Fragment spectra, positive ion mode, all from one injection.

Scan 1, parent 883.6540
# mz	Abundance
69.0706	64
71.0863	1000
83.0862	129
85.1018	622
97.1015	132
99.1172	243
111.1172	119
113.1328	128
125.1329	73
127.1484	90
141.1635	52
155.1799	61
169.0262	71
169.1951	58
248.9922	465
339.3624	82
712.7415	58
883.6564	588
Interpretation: Ion formula probably C47H97O10P2+. Another ion of the same compound would help confirm this. RT 21.5 min.
Peak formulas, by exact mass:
883.6564 = C47H97O10P2+ precursor
339.3624 = C23H47O+
169.1951 = C12H25+
169.0262 = C4H10O5P+
155.1799 = C11H23+
141.1635 = C10H21+
127.1484 = C9H19+
125.1329 = C9H17+
113.1328 = C8H17+
111.1172 = C8H15+
99.1172 = C7H15+
97.1015 = C7H13+
85.1018 = C6H13+
83.0862 = C6H11+
71.0863 = C5H11+
69.0706 = C5H9+

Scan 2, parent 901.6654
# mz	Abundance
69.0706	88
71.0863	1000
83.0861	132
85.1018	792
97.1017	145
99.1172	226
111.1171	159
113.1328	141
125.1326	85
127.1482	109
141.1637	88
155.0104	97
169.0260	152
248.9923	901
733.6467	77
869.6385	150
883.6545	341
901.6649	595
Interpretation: [M+H]+ of C47H98O11P2; a weak lead is PGP-Me, COP(=O)(O)OCC(O)COP(=O)(O)OCC(COCCC(C)CCCC(C)CCCC(C)CCCC(C)C)OCCC(C)CCCC(C)CCCC(C)CCCC(C)C or something close to it. RT 21.5 min.
Peak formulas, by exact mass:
901.6649 = C47H99O11P2+ precursor
169.0260 = C4H10O5P+
155.0104 = C3H8O5P+
141.1637 = C10H21+
127.1482 = C9H19+
125.1326 = C9H17+
113.1328 = C8H17+
111.1171 = C8H15+
99.1172 = C7H15+
97.1017 = C7H13+
85.1018 = C6H13+
83.0861 = C6H11+
71.0863 = C5H11+
69.0706 = C5H9+
Candidates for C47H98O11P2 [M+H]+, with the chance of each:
PGP-Me, COP(=O)(O)OCC(O)COP(=O)(O)OCC(COCCC(C)CCCC(C)CCCC(C)CCCC(C)C)OCCC(C)CCCC(C)CCCC(C)CCCC(C)C, p=0.54
other, p=0.46

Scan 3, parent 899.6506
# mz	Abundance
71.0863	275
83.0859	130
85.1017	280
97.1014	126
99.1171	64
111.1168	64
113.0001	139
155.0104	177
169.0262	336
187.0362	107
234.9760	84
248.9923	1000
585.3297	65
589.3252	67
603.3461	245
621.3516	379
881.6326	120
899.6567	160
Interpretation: Small ions: 111.1168 C8H15+, 99.1171 C7H15+, 97.1014 C7H13+, 85.1017 C6H13+, 83.0859 C6H11+, 71.0863 C5H11+. RT 21.5 min.

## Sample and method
Source: Natronolimnobius baerhuensis
MS platform: Q Exactive
Sample metadata: strain: JCM 12253; material: archaeal cells, intact polar lipids
Study: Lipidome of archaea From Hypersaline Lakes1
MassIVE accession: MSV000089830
